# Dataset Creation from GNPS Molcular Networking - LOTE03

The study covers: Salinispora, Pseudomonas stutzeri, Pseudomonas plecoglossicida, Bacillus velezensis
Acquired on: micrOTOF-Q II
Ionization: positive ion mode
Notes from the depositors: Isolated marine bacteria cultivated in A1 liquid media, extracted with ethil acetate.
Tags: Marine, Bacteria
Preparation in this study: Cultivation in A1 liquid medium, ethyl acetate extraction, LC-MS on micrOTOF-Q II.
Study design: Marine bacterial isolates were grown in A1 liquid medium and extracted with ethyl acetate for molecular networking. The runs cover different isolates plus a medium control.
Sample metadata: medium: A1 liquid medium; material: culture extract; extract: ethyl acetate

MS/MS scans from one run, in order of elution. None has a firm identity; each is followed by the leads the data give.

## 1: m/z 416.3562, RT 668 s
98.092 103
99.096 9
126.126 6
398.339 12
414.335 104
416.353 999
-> C27H46NO2+; most likely C27H45NO2 as [M+H]+. No structure assigned.

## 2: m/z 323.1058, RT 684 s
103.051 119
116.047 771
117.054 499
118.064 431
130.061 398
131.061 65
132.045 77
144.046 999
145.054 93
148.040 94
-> Best ion formula, uncertain: C18H15N2O4+. Estimated probability 0.81.
Assigned peaks: 103.051 C3H7N2O2+; 118.064 C8H8N+; 131.061 C8H7N2+; 132.045 C8H6NO+; 144.046 C9H6NO+; 148.040 C8H6NO2+

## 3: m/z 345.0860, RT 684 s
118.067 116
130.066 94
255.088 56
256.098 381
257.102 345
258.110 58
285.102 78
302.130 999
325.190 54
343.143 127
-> Best ion formula, uncertain: C18H14N2NaO4+. Another ion of the same compound would help confirm this. Some main peaks are unassigned, so the spectrum may be mixed.

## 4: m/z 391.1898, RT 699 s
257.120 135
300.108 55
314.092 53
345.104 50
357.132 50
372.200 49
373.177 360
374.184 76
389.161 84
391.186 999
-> Losses from the precursor: H2O to 373.177. Ranked ion formulas (unconfirmed): C20H27N2O6+ (score 0.22, explains 59%); C17H31N2O6S+ (score 0.17, explains 62%).

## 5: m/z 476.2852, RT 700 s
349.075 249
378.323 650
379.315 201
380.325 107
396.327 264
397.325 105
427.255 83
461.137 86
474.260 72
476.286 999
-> Losses from the precursor: SO3 to 396.327.

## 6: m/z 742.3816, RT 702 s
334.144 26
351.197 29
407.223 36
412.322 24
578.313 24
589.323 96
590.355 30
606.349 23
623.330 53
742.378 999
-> Ranked ion formulas (unconfirmed): C40H56NO12+ (score 0.11, explains 100%).

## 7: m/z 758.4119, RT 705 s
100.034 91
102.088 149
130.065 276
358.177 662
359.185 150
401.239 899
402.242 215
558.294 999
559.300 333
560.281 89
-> Ranked ion formulas (unconfirmed): C41H60NO12+ (score 0.17, explains 86%); C48H56NO7+ (score 0.12, explains 86%).

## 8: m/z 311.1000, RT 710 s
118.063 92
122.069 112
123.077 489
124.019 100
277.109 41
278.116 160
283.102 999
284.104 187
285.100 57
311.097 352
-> C16H15N4OS+; most likely C16H14N4OS as [M+H]+. No structure assigned. Estimated probability 0.83.
Assigned peaks: 277.109 C16H13N4O+ (loss of H2S); 283.102 C15H15N4S+ (loss of CO); 311.097 C16H15N4OS+ precursor
